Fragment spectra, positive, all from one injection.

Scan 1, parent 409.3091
171.116|100.0 C13H15+
229.158|77.7 C16H21O+
364.226|72.2
409.310|72.0 C28H41O2+ precursor
69.070|71.5 C5H9+
179.142|45.4 C12H19O+
83.086|43.5 C6H11+
368.257|38.0
161.132|35.1 C12H17+
173.096|34.8 C12H13O+
211.148|34.7 C16H19+
391.299|32.7 C28H39O+ loss of H2O
267.174|30.5 C19H23O+
95.086|28.3 C7H11+
81.070|23.6 C6H9+
173.132|23.2 C13H17+
107.086|21.7 C8H11+
135.117|17.8 C10H15+
Result: Composition C28H41O2+; not identified further. This scan alone may not settle the call. Estimated probability 0.94. RT = 10.8 min

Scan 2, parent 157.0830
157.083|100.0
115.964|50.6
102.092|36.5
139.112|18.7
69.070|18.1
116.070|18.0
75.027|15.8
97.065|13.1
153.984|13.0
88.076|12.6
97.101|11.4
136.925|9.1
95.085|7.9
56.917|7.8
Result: Ion formula probably C6H14NaO3+. Another ion of the same compound would help confirm this. Much of the strong signal is not assigned to this ion. RT = 10.8 min

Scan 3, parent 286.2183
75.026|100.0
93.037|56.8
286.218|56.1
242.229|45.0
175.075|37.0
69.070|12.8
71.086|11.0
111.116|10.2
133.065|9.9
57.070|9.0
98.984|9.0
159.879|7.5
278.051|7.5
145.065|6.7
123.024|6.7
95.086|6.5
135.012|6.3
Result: Neutral losses: CO2 to 242.229. Small ions: 111.116 C8H15+, 95.086 C7H11+, 71.086 C5H11+, 69.070 C5H9+, 57.070 C4H9+. RT = 10.7 min

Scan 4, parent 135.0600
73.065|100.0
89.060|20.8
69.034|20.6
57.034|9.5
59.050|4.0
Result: Small ions: 73.065 C4H9O+, 57.034 C3H5O+. RT = 10.7 min

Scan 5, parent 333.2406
299.257|100.0
95.086|56.2 C7H11+
149.132|44.3 C11H17+
69.070|41.0 C5H9+
81.070|34.7 C6H9+
109.101|24.1 C8H13+
83.086|23.4 C6H11+
57.070|23.2 C4H9+
71.086|23.0 C5H11+
67.055|18.7 C5H7+
123.117|16.6 C9H15+
243.230|14.6
225.221|13.5 C15H29O+
97.101|13.2 C7H13+
85.101|12.2 C6H13+
93.070|9.6 C7H9+
245.154|9.0 C16H21O2+ loss of C5H12O
173.096|8.5 C12H13O+
Result: Ion formula probably C21H33O3+. Estimated probability 0.81. RT = 10.8 min

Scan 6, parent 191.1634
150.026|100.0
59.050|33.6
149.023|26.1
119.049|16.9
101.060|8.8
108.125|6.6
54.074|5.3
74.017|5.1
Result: Ion formula probably C10H23O3+. Much of the strong signal is not assigned to this ion. RT = 10.8 min

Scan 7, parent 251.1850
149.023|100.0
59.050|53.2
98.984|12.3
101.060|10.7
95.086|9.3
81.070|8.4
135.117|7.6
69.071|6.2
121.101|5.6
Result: Small ions: 135.117 C10H15+, 95.086 C7H11+, 81.070 C6H9+. RT = 10.8 min

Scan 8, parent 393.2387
173.096|100.0 C12H13O+
268.182|59.0
69.070|39.0 C5H9+
149.023|34.6
81.070|14.0 C6H9+
269.188|12.5
375.306|11.4
150.026|11.3
267.175|11.2
233.153|9.7
95.086|8.9 C7H11+
157.101|8.5 C12H13+
57.071|8.5 C4H9+
371.200|7.9
251.179|7.9
381.793|7.6
282.960|7.4
75.027|7.4
Result: Likely the lipid MG 18:2 (C21H38O4, [M+K]+). Another ion of the same compound would help confirm this. Estimated probability 0.76. RT = 10.7 min

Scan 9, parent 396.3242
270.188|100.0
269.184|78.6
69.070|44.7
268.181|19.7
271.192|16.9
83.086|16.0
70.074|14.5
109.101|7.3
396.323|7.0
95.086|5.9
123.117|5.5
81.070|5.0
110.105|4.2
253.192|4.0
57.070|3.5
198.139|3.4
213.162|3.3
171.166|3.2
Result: Small ions: 123.117 C9H15+, 109.101 C8H13+, 95.086 C7H11+, 83.086 C6H11+, 81.070 C6H9+, 69.070 C5H9+. RT = 10.9 min

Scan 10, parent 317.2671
95.086|100.0 C7H11+
57.071|66.4 C4H9+
81.070|62.3 C6H9+
109.101|49.9 C8H13+
71.086|46.5 C5H11+
67.055|35.6 C5H7+
69.070|34.5 C5H9+
299.257|33.3 C18H35O3+ loss of H2O
83.086|32.2 C6H11+
85.101|30.9 C6H13+
123.117|27.0 C9H15+
97.101|20.5 C7H13+
55.055|13.1 C4H7+
243.231|6.8 C15H31O2+ loss of C3H6O2
137.132|6.3 C10H17+
96.089|5.4
111.117|4.9 C8H15+
75.044|3.5
Result: A weak lead: MG 15:0, C18H36O4, [M+H]+. Estimated probability 0.67. RT = 10.8 min

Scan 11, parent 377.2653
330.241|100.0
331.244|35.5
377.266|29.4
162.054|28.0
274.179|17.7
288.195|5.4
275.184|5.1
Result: Composition C21H38NaO4+; not identified further. Another ion of the same compound would help confirm this. Much of the strong signal is not assigned to this ion. RT = 10.7 min

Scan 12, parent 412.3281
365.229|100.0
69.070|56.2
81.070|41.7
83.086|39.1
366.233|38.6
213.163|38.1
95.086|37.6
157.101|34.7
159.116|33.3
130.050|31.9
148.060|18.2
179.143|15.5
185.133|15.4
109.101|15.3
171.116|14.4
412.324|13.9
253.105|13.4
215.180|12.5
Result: Small ions: 171.116 C13H15+, 159.116 C12H15+, 157.101 C12H13+, 130.050 C5H8NO3+, 109.101 C8H13+, 95.086 C7H11+, 83.086 C6H11+, 81.070 C6H9+, 69.070 C5H9+. RT = 10.7 min

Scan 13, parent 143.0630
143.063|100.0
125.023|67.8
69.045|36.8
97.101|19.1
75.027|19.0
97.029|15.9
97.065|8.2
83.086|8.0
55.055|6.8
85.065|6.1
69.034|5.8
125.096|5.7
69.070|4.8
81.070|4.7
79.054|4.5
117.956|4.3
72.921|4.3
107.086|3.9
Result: Ion formula probably C6H11N2S+. This scan alone may not settle the call. RT = 10.8 min

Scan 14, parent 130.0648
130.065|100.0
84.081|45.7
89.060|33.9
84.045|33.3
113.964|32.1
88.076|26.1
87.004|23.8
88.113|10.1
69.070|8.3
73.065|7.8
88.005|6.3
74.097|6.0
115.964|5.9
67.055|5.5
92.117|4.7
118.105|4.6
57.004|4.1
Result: Small ions: 73.065 C4H9O+, 69.070 C5H9+, 67.055 C5H7+. RT = 10.8 min

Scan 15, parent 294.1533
157.049|100.0 C7H9O4+
129.018|13.8 C5H5O4+
115.039|13.2 C5H7O3+
133.050|7.5 C5H9O4+
158.053|6.2
105.018|3.8
233.080|3.5
Result: [M+NH4]+ of C12H20O7, probably Triethyl citrate, CCOC(=O)CC(O)(CC(=O)OCC)C(=O)OCC. Estimated probability 0.88. RT = 10.8 min.
Possible structures for C12H20O7 [M+NH4]+ (probability): 0.88 Triethyl citrate, CCOC(=O)CC(O)(CC(=O)OCC)C(=O)OCC; 0.12 other

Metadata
The study covers: Bacteria, Fungi
MS platform: Q Exactive Plus
Sample: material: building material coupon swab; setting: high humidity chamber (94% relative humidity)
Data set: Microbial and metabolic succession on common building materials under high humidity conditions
Keywords: metabolomics, built environment
